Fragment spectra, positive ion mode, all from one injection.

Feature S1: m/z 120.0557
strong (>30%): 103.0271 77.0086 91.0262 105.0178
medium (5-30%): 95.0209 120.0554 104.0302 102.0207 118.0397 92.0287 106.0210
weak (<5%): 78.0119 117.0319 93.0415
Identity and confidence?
Small ions: 118.0397 C6H4N3+. RT 29 s.

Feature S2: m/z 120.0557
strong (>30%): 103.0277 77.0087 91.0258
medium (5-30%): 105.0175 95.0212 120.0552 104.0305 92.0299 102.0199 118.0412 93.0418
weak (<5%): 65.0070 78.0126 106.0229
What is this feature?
Neutral losses: NH3 to 103.0277. RT 35 s.

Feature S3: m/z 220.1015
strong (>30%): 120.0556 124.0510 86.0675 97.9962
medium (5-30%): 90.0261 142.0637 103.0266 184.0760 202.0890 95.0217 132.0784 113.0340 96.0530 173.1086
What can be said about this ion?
Not annotated. RT 35 s.

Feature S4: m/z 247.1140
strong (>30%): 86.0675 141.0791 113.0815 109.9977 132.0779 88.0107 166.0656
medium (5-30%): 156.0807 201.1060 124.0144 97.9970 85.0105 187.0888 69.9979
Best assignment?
Small ions: 113.0815 C4H9N4+. RT 43 s.

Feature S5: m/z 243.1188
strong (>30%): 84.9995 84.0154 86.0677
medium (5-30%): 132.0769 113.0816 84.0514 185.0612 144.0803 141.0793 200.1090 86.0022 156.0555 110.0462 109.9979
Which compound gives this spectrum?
Small ions: 113.0816 C4H9N4+. RT 48 s.

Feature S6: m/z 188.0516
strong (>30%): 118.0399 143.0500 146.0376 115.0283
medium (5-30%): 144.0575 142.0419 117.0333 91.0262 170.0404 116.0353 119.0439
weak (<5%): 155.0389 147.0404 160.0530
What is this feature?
Neutral losses: H2O to 170.0404. RT 53 s.

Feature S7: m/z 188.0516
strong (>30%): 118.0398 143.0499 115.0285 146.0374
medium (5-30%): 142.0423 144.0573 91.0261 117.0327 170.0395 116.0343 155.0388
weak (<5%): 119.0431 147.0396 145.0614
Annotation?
Neutral losses: H2O to 170.0395. RT 57 s.

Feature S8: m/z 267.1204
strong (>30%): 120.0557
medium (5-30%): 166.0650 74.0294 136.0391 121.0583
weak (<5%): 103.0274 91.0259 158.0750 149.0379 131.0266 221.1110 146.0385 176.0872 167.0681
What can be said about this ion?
Unknown. RT 59 s.

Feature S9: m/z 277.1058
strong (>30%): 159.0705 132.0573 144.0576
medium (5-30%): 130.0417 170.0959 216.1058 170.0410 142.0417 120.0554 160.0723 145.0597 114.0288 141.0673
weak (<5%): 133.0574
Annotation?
Small ions: 170.0959 C12H12N+, 120.0554 C6H6N3+. RT 67 s.

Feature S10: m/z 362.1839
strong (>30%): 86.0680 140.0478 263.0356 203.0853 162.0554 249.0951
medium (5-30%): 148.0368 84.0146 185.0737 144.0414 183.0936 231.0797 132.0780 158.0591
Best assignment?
Unknown. RT 69 s.

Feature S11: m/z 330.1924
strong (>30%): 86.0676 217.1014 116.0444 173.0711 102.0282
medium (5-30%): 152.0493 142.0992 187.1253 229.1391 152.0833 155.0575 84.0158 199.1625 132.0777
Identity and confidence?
Not annotated. RT 71 s.

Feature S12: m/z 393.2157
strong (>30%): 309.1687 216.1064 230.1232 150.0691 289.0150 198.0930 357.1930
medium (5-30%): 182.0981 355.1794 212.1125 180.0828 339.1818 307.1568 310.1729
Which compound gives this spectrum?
Neutral losses: 2 H2O to 357.1930, 3 H2O to 339.1818. RT 80 s.

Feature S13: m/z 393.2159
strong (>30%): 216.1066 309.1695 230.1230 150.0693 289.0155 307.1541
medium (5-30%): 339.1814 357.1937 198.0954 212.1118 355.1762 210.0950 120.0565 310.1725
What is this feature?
Neutral losses: 2 H2O to 357.1937. RT 82 s.

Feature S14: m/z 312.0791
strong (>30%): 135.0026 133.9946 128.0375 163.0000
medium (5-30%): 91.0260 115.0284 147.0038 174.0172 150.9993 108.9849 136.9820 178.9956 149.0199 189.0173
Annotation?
No annotation. RT 83 s.

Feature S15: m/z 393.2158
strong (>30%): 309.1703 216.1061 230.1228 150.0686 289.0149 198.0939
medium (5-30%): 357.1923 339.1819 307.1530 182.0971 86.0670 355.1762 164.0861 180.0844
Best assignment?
Neutral losses: 2 H2O to 357.1923, 3 H2O to 339.1819. RT 83 s.

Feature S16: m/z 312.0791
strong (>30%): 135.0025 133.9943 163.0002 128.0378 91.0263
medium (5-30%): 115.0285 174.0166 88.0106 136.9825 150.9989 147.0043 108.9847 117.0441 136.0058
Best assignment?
Small ions: 117.0441 C7H5N2+. RT 84 s.

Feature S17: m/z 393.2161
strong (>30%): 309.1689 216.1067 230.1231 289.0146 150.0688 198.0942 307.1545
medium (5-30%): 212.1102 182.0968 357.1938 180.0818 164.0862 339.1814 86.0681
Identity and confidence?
Neutral losses: 2 H2O to 357.1938. RT 85 s.

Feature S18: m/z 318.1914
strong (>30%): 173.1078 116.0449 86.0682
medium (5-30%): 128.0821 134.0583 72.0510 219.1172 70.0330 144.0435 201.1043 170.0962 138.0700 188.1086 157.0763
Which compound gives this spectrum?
Small ions: 157.0763 C10H9N2+. RT 88 s.

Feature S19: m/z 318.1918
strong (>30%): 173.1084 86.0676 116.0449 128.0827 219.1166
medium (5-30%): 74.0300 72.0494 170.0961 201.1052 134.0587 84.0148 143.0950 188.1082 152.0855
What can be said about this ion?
Small ions: 170.0961 C12H12N+. RT 91 s.

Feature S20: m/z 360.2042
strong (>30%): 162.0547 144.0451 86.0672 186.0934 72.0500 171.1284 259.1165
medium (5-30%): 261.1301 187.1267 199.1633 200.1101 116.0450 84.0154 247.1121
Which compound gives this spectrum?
Unassigned. RT 96 s.

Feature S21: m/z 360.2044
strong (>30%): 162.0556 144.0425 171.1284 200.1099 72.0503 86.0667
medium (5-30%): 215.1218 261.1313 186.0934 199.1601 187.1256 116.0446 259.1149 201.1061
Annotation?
Unassigned. RT 98 s.

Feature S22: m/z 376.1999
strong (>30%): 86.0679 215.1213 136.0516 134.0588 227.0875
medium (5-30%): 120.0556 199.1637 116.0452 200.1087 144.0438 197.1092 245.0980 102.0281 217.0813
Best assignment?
Small ions: 120.0556 C6H6N3+. RT 111 s.

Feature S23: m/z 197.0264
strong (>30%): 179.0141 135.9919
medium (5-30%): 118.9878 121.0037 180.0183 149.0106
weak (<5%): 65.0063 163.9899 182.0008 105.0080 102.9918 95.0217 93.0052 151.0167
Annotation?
Reads as calcium adduct ion (CaC5H14O3Cl+). RT 112 s.

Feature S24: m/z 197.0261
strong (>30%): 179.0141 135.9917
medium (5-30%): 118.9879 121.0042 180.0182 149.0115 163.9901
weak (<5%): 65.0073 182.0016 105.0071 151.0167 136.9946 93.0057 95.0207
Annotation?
Reads as calcium adduct ion (CaC5H14O3Cl+). RT 114 s.

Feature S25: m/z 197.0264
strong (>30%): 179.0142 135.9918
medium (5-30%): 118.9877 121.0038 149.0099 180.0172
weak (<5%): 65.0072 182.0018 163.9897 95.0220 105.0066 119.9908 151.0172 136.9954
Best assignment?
Reads as calcium adduct ion (CaC5H14O3Cl+). RT 115 s.

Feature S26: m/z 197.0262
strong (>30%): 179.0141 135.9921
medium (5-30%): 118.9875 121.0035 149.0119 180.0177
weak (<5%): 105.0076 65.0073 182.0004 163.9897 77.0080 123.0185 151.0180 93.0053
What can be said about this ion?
Reads as calcium adduct ion (CaC5H14O3Cl+). RT 117 s.

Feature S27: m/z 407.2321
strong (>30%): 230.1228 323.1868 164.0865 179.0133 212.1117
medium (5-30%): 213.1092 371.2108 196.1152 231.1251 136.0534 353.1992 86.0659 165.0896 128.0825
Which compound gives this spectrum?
Neutral losses: 2 H2O to 371.2108, 3 H2O to 353.1992. RT 124 s.

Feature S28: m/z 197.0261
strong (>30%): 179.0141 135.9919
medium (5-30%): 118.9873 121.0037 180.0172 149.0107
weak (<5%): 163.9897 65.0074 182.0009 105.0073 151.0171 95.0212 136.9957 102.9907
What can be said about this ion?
Reads as calcium adduct ion (CaC5H14O3Cl+). RT 125 s.

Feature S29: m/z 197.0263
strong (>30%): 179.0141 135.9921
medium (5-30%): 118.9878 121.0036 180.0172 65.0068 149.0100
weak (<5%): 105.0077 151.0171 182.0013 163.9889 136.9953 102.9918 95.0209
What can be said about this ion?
Reads as calcium adduct ion (CaC5H14O3Cl+). RT 129 s.

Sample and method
Source given for the study: Several mushrooms species
Acquired on: impact HD
Setting: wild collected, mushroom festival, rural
Extract: methanol
Material: mushroom fruiting body tissue
Project: Mount Pisgah Mushrooms 2019 Samples
MassIVE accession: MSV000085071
